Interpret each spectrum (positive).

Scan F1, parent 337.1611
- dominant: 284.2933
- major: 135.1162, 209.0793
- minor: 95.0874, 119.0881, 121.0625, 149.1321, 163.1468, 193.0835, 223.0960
Small ions: 149.1321 C11H17+, 135.1162 C10H15+. No confident formula. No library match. Retention time: 9.3 min.

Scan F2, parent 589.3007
- dominant: 180.1010 [C10H14NO2+], 299.1383 [C17H19N2O3+], 301.1537 [C17H21N2O3+]
- major: 303.1687 [C17H23N2O3+]
- minor: 300.1408, 302.1631, 345.2010 [C16H29N2O6+], 464.2172 [C26H30N3O5+], 465.2229 [C26H31N3O5+•], 466.2330 [C26H32N3O5+]
[M+H]+ of C33H40N4O6; a weak lead is C=CC1=C(C)C(Cc2[nH]c(Cc3[nH]c(C=C4NC(=O)C(C)=C4CC)c(C)c3CCC(=O)O)c(CCC(=O)O)c2C)NC1=O or something close to it. Retention time: 6.6 min.

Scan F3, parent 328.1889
- dominant: 131.0496 [C9H7O+]
- major: 103.0558, 161.0585
- minor: 109.1013 [C8H13+], 123.0816, 149.0611, 163.0727, 167.1301, 197.0785, 213.0919 [C14H13O2+]
Composition C20H26NO3+; not identified further. A better scan would help confirm this. Retention time: 6.3 min.

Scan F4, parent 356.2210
- dominant: 95.0862 [C7H11+], 109.1023, 121.1020 [C9H13+], 135.1169 [C10H15+], 149.1318 [C11H17+]
- major: 81.0723, 107.0862 [C8H11+], 133.1011 [C10H13+], 135.0442 [C8H7O2+], 163.1471 [C12H19+]
Best ion formula, uncertain: C22H30NO3+. A better scan would help confirm this. Retention time: 6.9 min.

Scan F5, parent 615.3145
- dominant: 313.1513, 325.1514
- major: 202.0831, 615.3145 [C33H44N4NaO6+ precursor]
- minor: 146.0578 [C7H9NNaO+], 180.1010 [C10H14NO2+], 203.0857, 314.1547, 326.1554, 490.2311
[M+Na]+ of C33H44N4O6, probably Urobilinogen, CCC1=C(C)C(Cc2[nH]c(Cc3[nH]c(CC4NC(=O)C(C)=C4CC)c(C)c3CCC(=O)O)c(CCC(=O)O)c2C)NC1=O. Retention time: 5.4 min.
Candidates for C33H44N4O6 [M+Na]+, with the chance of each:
- Urobilinogen, CCC1=C(C)C(Cc2[nH]c(Cc3[nH]c(CC4NC(=O)C(C)=C4CC)c(C)c3CCC(=O)O)c(CCC(=O)O)c2C)NC1=O, p=71%
- CCC1=C(C)C(Cc2[nH]c(Cc3[nH]c(CC4NC(=O)C(CC)=C4C)c(C)c3CCC(=O)O)c(CCC(=O)O)c2C)NC1=O, p=8%
- other, p=21%

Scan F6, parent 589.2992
- dominant: 301.1548 [C17H21N2O3+]
- major: 299.1386 [C17H19N2O3+], 302.1557
- minor: 123.0423, 181.0846, 197.0762 [C5H13N2O6+], 255.1178 [C20H15+], 288.1464, 300.1428, 329.1543 [C23H21O2+]
Ion C33H41N4O6+, likely [M+H]+ of C33H40N4O6; structure open. A better scan would help confirm this. Retention time: 9.1 min.
Candidates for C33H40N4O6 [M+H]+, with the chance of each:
- CCC1=C(C)C(=Cc2[nH]c(Cc3[nH]c(C=C4NC(=O)C(CC)=C4C)c(C)c3CCC(=O)O)c(CCC(=O)O)c2C)NC1=O, p=18%
- CCC1=C(C)C(=Cc2[nH]c(Cc3[nH]c(C=C4NC(=O)C(C)=C4CC)c(C)c3CCC(=O)O)c(CCC(=O)O)c2C)NC1=O, p=14%
- CCC1=C(C)C(=O)N=C1Cc1[nH]c(Cc2[nH]c(CC3=NC(=O)C(C)=C3CC)c(C)c2CCC(=O)O)c(CCC(=O)O)c1C, p=5%
- CCC1=C(C)C(=O)NC1=Cc1[nH]c(Cc2[nH]c(CC3=NC(=O)C(C)=C3CC)c(CCC(=O)O)c2C)c(C)c1CCC(=O)O, p=3%
- other, p=60%

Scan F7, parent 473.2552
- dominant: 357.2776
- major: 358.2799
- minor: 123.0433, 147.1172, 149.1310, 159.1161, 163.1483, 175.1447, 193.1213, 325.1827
Ion C24H41O7S+, likely [M+H]+ of C24H40O7S; structure open. Much of the strong signal is not assigned to this ion. Retention time: 5.2 min.

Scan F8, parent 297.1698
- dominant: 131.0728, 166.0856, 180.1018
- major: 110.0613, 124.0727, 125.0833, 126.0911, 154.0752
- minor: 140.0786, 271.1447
No confident formula. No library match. Retention time: 5.4 min.

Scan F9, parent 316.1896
- dominant: 135.0435 [C8H7O2+]
- major: 149.0591 [C9H9O2+]
- minor: 86.0955 [C5H12N+], 105.0332 [C7H5O+], 112.0757 [C6H10NO+], 123.1170 [C9H15+], 136.0471, 187.0728, 194.1510, 213.0905 [C14H13O2+]
[M+H]+ of C19H25NO3, probably piperettine, O=C(CCCCC=Cc1ccc2c(c1)OCO2)N1CCCCC1. Retention time: 6.2 min.
Candidates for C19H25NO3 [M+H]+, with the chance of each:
- piperettine, O=C(CCCCC=Cc1ccc2c(c1)OCO2)N1CCCCC1, p=77%
- other, p=23%

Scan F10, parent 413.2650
- dominant: 413.2655 [C24H38NaO4+ precursor]
- minor: 123.0423 [C5H8NaO2+], 209.0786 [C9H14NaO4+]
- trace: 130.0629, 131.0829, 159.1194, 181.0854 [C10H13O3+], 221.1187, 223.0963 [C12H15O4+], 299.1412
Best ion formula, uncertain: C24H38NaO4+. Retention time: 5.5 min.
Candidates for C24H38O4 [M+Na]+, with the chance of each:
- Larixyl acetate, C=CC(C)(CCC1C(=C)CC(OC(C)=O)C2C(C)(C)CCCC12C)OC(C)=O, p=10%
- other, p=90%

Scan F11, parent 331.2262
- dominant: 193.1216 [C12H17O2+], 201.0899 [C13H13O2+], 313.2156 [C21H29O2+ (H2O lost)]
- major: 123.0449 [C7H7O2+], 133.1017 [C10H13+], 175.1111 [C12H15O+], 231.1366 [C15H19O2+], 257.1521 [C17H21O2+ (C4H10O lost)], 271.1682 [C18H23O2+ (C3H8O lost)]
- minor: 105.0705 [C8H9+]
[M+H]+ of C21H30O3; a weak lead is 11-Hydroxy-THC, CCCCCc1cc(O)c2c(c1)OC(C)(C)C1CCC(CO)=CC21 or something close to it. Retention time: 6.6 min.
Candidates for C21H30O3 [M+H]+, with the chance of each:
- 11-Hydroxy-THC, CCCCCc1cc(O)c2c(c1)OC(C)(C)C1CCC(CO)=CC21, p=37%
- 7-Hydroxycannabidiol, C=C(C)C1CCC(CO)=CC1c1c(O)cc(CCCCC)cc1O, p=18%
- 8-Hydroxy-delta-9-THC, CCCCCc1cc(O)c2c(c1)OC(C)(C)C1CC(O)C(C)=CC21, p=11%
- 6beta-hydroxycannabidiol, C=C(C)C1CC(O)C(C)=CC1c1c(O)cc(CCCCC)cc1O, p=9%
- CCCCCc1cc(O)c2c(c1)OC(C)(C)C1CC=C(C)C(O)C21, p=4%
- other, p=21%

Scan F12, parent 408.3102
- dominant: 337.2514 [C24H33O+ (H9NO3 lost)], 355.2628 [C24H35O2+ (2 H2O + NH3 lost)]
- major: 356.2673, 357.2768, 373.2738 [C24H37O3+ (H2O + NH3 lost)]
- minor: 147.1167 [C11H15+], 159.1167 [C12H15+], 213.1636 [C16H21+], 319.2426 [C24H31+ (H11NO4 lost)], 338.2563
[M+NH4]+ of C24H38O4; a weak lead is 7alpha-hydroxy-3-oxo-5beta-cholan-24-oate, CC(CCC(=O)O)C1CCC2C3C(O)CC4CC(=O)CCC4(C)C3CCC12C or something close to it. Retention time: 6.0 min.
Candidates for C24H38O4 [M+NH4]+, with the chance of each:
- 7alpha-hydroxy-3-oxo-5beta-cholan-24-oate, CC(CCC(=O)O)C1CCC2C3C(O)CC4CC(=O)CCC4(C)C3CCC12C, p=41%
- 12alpha-hydroxy-3-oxo-5beta-cholan-24-oate, CC(CCC(=O)O)C1CCC2C3CCC4CC(=O)CCC4(C)C3CC(O)C12C, p=24%
- 3beta-Hydroxy-11-oxo-5beta-cholan-24-oic Acid, CC(CCC(=O)O)C1CCC2C3CCC4CC(O)CCC4(C)C3C(=O)CC12C, p=6%
- CC(CCC(=O)O)C1CCC2C3CC(=O)C4CC(O)CCC4(C)C3CCC12C, p=5%
- other, p=24%

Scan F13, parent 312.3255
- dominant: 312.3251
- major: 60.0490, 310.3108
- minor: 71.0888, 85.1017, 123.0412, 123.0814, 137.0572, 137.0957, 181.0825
Ion C20H42NO+, likely [M+H]+ of C20H41NO; structure open. Retention time: 9.0 min.

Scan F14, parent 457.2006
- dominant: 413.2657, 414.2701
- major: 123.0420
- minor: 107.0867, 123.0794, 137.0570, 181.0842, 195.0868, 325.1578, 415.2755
No confident formula. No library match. Retention time: 5.6 min.

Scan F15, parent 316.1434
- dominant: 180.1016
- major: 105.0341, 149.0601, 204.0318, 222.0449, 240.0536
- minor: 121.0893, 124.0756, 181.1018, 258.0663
Probably not a sample metabolite as such: calcium adduct ion, CaC13H26NO5+. Retention time: 5.4 min.

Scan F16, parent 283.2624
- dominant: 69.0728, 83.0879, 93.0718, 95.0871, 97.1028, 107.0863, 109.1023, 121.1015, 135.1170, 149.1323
Composition C18H35O2+; not identified further. A better scan would help confirm this. Retention time: 7.1 min.

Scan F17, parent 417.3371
- dominant: 137.0597 [C8H9O2+]
- minor: 138.0636, 151.0753 [C9H11O2+], 165.0900 [C10H13O2+], 177.0903 [C11H13O2+], 207.1000
- trace: 119.0874, 179.1056 [C11H15O2+], 189.0919, 217.1237
Best ion formula, uncertain: C27H45O3+. Retention time: 7.2 min.

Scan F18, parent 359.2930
- dominant: 109.1021 [C8H13+], 135.1159 [C10H15+], 149.1324 [C11H17+]
- major: 95.0865, 107.0862 [C8H11+], 121.1016 [C9H13+], 161.1315 [C12H17+], 163.1458, 177.1638 [C13H21+], 359.2932 [C24H39O2+ precursor]
[M+H-H2O]+ of C24H40O3; best candidate, uncertain: Lithocholic acid, CC(CCC(=O)O)C1CCC2C3CCC4CC(O)CCC4(C)C3CCC12C. Retention time: 6.9 min.
Candidates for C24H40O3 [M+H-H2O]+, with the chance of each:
- Lithocholic acid, CC(CCC(=O)O)C1CCC2C3CCC4CC(O)CCC4(C)C3CCC12C, p=59%
- CC(CCC(=O)O)C1CCC2C3CCC4CCCC(O)C4(C)C3CCC12C, p=4%
- 7alpha-Hydroxy-5beta-cholan-24-oic Acid, CC(CCC(=O)O)C1CCC2C3C(O)CC4CCCCC4(C)C3CCC12C, p=3%
- other, p=34%

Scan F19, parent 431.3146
- dominant: 119.0858 [C9H11+], 135.0810 [C9H11O+]
- major: 107.0871
- minor: 143.0852 [C11H11+], 147.1148, 159.1157 [C12H15+], 377.2812, 395.2913, 411.2900, 413.3031 [C27H41O3+ (H2O lost)]
Composition C27H43O4+; not identified further. A better scan would help confirm this. Retention time: 5.8 min.
Candidates, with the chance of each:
- CC(CCCC(C)C1CCC2C3C(O)CC4CC(O)C(O)CC4(C)C3CC(O)C12C)C(=O)O as [M+H-2H2O]+, p=12%
- CC1=C(CCC(C)CO)OC2CC3C4CCC5CC(O)CCC5(C)C4CC(=O)C3(C)C12 as [M+H]+, p=5%
- other, p=83%

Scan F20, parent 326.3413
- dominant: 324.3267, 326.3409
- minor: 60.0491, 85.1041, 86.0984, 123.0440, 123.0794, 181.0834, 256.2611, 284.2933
Best ion formula, uncertain: C21H44NO+. A better scan would help confirm this. Retention time: 9.2 min.

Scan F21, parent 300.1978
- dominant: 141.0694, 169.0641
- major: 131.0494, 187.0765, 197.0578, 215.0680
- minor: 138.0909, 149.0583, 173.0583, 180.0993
No confident formula. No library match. Retention time: 5.1 min.

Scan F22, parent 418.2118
- dominant: 130.0652 [C9H8N+], 289.1552 [C16H21N2O3+]
- major: 229.1325 [C14H17N2O+], 301.1546 [C17H21N2O3+]
- minor: 97.0670, 131.0673, 152.0678, 159.1196, 302.1562, 400.1701
Ion C25H28N3O3+, likely [M+H]+ of C25H27N3O3; structure open. Retention time: 5.5 min.

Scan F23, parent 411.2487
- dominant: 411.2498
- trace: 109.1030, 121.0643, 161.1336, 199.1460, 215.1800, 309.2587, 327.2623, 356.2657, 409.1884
Composition C24H36NaO4+; not identified further. A better scan would help confirm this. Retention time: 5.7 min.

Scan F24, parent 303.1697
- dominant: 180.1009 [C10H14NO2+]
- major: 124.0759 [C7H10NO+]
- minor: 95.0867, 96.0824, 109.1014 [C8H13+], 119.0864 [C9H11+], 120.0873, 147.1169 [C11H15+], 165.1629, 181.1011 [C14H13+]
Ion C17H23N2O3+, likely [M+H]+ of C17H22N2O3; structure open. A better scan would help confirm this. Retention time: 5.4 min.

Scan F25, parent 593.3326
- dominant: 180.1013 [C10H14NO2+], 303.1695 [C17H23N2O3+]
- minor: 124.0757 [C7H10NO+], 181.1045, 304.1729, 343.1645 [C19H23N2O4+], 344.1707, 468.2489 [C26H34N3O5+]
- trace: 345.1758, 469.2516
[M+H]+ of C33H44N4O6; best candidate, uncertain: Urobilinogen, CCC1=C(C)C(Cc2[nH]c(Cc3[nH]c(CC4NC(=O)C(C)=C4CC)c(C)c3CCC(=O)O)c(CCC(=O)O)c2C)NC1=O. Retention time: 5.4 min.
Candidates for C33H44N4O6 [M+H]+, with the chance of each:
- Urobilinogen, CCC1=C(C)C(Cc2[nH]c(Cc3[nH]c(CC4NC(=O)C(C)=C4CC)c(C)c3CCC(=O)O)c(CCC(=O)O)c2C)NC1=O, p=65%
- CCC1=C(C)C(Cc2[nH]c(Cc3[nH]c(CC4NC(=O)C(CC)=C4C)c(C)c3CCC(=O)O)c(CCC(=O)O)c2C)NC1=O, p=6%
- other, p=29%

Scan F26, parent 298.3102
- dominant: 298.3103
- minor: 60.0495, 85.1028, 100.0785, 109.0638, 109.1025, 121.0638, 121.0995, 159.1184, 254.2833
Composition C19H40NO+; not identified further. A better scan would help confirm this. Retention time: 9.1 min.

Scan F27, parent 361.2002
- dominant: 191.1060 [C12H15O2+], 241.1206, 269.1162, 287.1270 [C17H19O4+ (C4H10O lost)], 297.1838 [C20H25O2+ (CH2O2 + H2O lost)], 325.1789 [C21H25O3+ (2 H2O lost)]
- major: 119.0860 [C9H11+], 123.0452, 199.0744 [C13H11O2+], 242.1272
Ion C21H29O5+, likely [M+H]+ of C21H28O5; structure open. Retention time: 5.1 min.
Candidates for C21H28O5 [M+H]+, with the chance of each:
- CCCC(O)Cc1cc(O)c2c(c1)OC(C)(C)C1CCC(C(=O)O)=CC21, p=9%
- CCCCC(O)c1cc(O)c2c(c1)OC(C)(C)C1CCC(C(=O)O)=CC21, p=6%
- C=C(C)C1CCC(C(=O)O)=CC1c1c(O)cc(CCC(O)CC)cc1O, p=4%
- CCC(O)CCc1cc(O)c2c(c1)OC(C)(C)C1CCC(C(=O)O)=CC21 (in silico), p=4%
- other, p=77%

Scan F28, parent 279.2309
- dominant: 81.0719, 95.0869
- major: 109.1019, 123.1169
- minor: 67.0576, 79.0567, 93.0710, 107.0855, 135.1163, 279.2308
Composition C18H31O2+; not identified further. Retention time: 7.6 min.

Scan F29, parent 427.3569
- dominant: 165.0902 [C10H13O2+]
- minor: 123.0407, 137.0962 [C9H13O+], 149.0984, 163.1110 [C11H15O+], 166.0916, 177.0892, 181.0829, 191.1064 [C12H15O2+], 205.1212 [C13H17O2+]
Composition C29H47O2+; not identified further. A better scan would help confirm this. Retention time: 8.2 min.
Candidates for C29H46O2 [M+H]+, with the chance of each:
- CC(C)=CCCC(C)=CCCC(C)CCCC1(C)CCc2c(C)c(O)c(C)c(C)c2O1, p=11%
- Cc1c(C)c2c(c(C)c1O)CCC(C)(CCCC(C)CC=CC(C)C=CCC(C)C)O2, p=8%
- CC(C)=CCCC(C)CCCC(C)=CCCC1(C)CCc2c(C)c(O)c(C)c(C)c2O1 (in silico), p=3%
- other, p=78%

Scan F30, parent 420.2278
- dominant: 295.1430 [C18H19N2O2+]
- major: 166.0856 [C9H12NO2+]
- minor: 130.0656 [C9H8N+], 180.1009 [C10H14NO2+], 296.1463
- trace: 167.0895, 280.1186, 297.1494
Best ion formula, uncertain: C25H30N3O3+. Retention time: 5.1 min.

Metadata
Sample origin: Homo sapiens
MS platform: maXis
Preparation in this study: Fecal extracts analysed by C18 reversed-phase UHPLC with positive-mode LC-MS/MS on a Bruker maXis Impact.
Sample: treatment: ketone supplementation with ketogenic diet; time: post supplementation; method: C18 RP-UHPLC, positive mode, Bruker maXis Impact; material: feces
Project: OSU - STAK - Human Fecal Samples - Ketone Supplementation
Keywords: fecal, ketone, human
